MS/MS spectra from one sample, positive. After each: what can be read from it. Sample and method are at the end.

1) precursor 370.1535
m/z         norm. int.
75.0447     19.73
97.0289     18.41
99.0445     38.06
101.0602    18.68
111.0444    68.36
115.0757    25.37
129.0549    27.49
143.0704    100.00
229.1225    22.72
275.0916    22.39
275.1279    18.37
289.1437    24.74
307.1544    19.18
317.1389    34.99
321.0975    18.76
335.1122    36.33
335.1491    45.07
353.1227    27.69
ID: Small ions: 101.0602 C5H9O2+, 75.0447 C3H7O2+. Elutes at 3.6 min.

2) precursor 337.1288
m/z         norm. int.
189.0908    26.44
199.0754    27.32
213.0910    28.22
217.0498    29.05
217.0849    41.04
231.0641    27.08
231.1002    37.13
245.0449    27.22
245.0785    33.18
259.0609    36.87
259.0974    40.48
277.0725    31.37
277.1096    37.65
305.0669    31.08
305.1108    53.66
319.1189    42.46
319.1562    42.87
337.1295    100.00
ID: Composition C17H21O7+; not identified further. This scan alone may not settle the call. Estimated probability 0.96. Elutes at 3.6 min.
Peaks: 189.0908 C12H13O2+; 199.0754 C13H11O2+; 213.0910 C14H13O2+; 217.0498 C12H9O4+; 259.0609 C14H11O5+; 259.0974 C15H15O4+; 277.0725 C14H13O6+; 277.1096 C15H17O5+; 319.1189 C17H19O6+; 337.1295 C17H21O7+ (precursor)

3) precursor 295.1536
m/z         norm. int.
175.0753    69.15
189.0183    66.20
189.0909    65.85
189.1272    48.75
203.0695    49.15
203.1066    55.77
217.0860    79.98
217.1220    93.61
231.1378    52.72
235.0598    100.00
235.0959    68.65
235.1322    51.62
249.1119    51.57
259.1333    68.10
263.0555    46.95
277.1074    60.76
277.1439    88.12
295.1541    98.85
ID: Likely formula C16H22O5 ([M+H]+, ion C16H23O5+). Estimated probability 0.82. Elutes at 3.7 min.
Peaks: 175.0753 C11H11O2+; 189.0909 C12H13O2+; 189.1272 C13H17O+; 203.1066 C13H15O2+; 217.0860 C13H13O3+; 217.1220 C14H17O2+; 231.1378 C15H19O2+; 235.0959 C13H15O4+; 235.1322 C14H19O3+; 249.1119 C14H17O4+; 259.1333 C16H19O3+; 277.1439 C16H21O4+; 295.1541 C16H23O5+ (precursor)

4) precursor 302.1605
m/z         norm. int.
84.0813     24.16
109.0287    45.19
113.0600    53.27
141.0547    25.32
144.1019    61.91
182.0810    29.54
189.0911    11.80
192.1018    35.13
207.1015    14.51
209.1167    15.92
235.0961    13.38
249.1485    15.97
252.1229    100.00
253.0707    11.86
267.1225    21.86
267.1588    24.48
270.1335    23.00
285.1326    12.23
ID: Tentative composition C14H24NO6+. This scan alone may not settle the call. Estimated probability 0.82. Elutes at 3.7 min.
Peaks: 109.0287 C6H5O2+; 113.0600 C6H9O2+; 141.0547 C7H9O3+; 182.0810 C9H12NO3+; 189.0911 C12H13O2+; 192.1018 C11H14NO2+; 207.1015 C12H15O3+; 209.1167 C12H17O3+; 235.0961 C13H15O4+; 252.1229 C13H18NO4+; 267.1225 C14H19O5+; 270.1335 C13H20NO5+; 285.1326 C14H21O6+

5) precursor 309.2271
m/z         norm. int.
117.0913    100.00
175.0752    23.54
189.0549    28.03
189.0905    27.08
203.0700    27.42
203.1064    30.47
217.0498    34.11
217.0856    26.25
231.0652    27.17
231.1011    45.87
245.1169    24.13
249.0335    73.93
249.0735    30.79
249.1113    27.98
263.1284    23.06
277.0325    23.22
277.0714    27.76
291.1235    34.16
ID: [M+H]+ of C15H32O6; probably PPG (5), CC(O)COC(C)COC(C)COC(C)COC(C)CO or a near isomer. Much of the strong signal is not assigned to this ion. Elutes at 3.7 min.

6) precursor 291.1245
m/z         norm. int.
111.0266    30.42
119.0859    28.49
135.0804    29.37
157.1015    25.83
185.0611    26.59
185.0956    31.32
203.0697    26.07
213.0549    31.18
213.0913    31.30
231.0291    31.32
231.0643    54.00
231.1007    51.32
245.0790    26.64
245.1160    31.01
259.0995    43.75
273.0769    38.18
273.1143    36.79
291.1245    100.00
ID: Composition C16H19O5+; not identified further. Possibly formed in the source. Estimated probability 0.93. Elutes at 3.7 min.
Peaks: 119.0859 C9H11+; 135.0804 C9H11O+; 157.1015 C12H13+; 185.0611 C12H9O2+; 185.0956 C13H13O+; 213.0549 C13H9O3+; 213.0913 C14H13O2+; 273.1143 C16H17O4+; 291.1245 C16H19O5+ (precursor)

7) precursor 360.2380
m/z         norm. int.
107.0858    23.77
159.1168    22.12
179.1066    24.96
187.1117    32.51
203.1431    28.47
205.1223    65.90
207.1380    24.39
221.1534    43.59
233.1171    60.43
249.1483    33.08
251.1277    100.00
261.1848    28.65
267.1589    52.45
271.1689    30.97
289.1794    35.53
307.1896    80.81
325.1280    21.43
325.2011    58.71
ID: Likely formula C18H30O6 ([M+NH4]+, ion C18H34NO6+). Estimated probability 0.98. Elutes at 3.7 min.
Peaks: 107.0858 C8H11+; 159.1168 C12H15+; 179.1066 C11H15O2+; 187.1117 C13H15O+; 249.1483 C15H21O3+; 261.1848 C17H25O2+; 267.1589 C15H23O4+; 271.1689 C18H23O2+; 289.1794 C18H25O3+; 307.1896 C18H27O4+; 325.2011 C18H29O5+

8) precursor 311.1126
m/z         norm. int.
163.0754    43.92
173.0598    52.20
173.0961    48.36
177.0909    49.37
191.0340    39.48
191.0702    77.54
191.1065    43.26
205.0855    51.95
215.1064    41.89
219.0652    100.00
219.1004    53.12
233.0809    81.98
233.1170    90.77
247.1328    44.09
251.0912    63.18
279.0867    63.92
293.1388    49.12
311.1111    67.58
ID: Candidate ion formulas, none certain: C15H19O7+, score 0.90. Top candidate: [M+H]+ of C15H18O7. Under C15H19O7+: peaks explained: 279.0867 C14H15O6+, 251.0912 C13H15O5+, 233.1170 C14H17O3+, 233.0809 C13H13O4+, 219.0652 C12H11O4+, 215.1064 C14H15O2+, 205.0855 C12H13O3+, 191.1065 C12H15O2+, 191.0702 C11H11O3+, 191.0340 C10H7O4+, 177.0909 C11H13O2+, 173.0961 C12H13O+, 173.0598 C11H9O2+, 163.0754 C10H11O2+. Neutral losses: CH4O to 279.0867, C2H4O2 to 251.0912. Elutes at 3.7 min.

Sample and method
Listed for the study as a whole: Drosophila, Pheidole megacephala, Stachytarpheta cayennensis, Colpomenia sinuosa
Instrument: Q Exactive
Method: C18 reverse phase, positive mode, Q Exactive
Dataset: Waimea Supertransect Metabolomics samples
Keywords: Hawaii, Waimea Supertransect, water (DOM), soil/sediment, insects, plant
